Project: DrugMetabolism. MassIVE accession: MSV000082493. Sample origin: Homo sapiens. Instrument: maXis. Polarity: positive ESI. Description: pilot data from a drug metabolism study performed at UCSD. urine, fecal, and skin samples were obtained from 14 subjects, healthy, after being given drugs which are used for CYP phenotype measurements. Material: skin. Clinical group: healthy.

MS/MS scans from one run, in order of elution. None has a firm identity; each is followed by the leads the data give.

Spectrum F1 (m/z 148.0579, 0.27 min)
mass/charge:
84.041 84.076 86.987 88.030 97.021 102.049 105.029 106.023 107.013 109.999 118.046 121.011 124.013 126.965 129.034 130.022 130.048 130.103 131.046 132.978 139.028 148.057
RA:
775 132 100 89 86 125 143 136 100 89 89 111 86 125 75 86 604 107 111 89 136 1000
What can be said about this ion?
Best ion formula, uncertain: C3H11NNaO4+. This ion alone may not settle the call.

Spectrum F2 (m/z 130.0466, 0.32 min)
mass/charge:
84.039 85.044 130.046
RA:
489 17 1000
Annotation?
Ion formula C3H9NNaO3+; adduct and structure open. A better scan would help confirm this.

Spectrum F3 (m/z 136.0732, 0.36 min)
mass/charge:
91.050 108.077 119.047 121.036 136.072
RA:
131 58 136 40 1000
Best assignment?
Ion C6H11NNaO+, likely [M+Na]+ of C6H11NO; structure open. A better scan would help confirm this. (p = 0.83).
Ranked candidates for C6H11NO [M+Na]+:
- N-isopropylacrylamide, C=CC(=O)NC(C)C, p=29%
- not listed, p=71%
Assigned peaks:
- 136.072: precursor
- 119.047: C6H8NaO+
- 108.077: C5H11NNa+
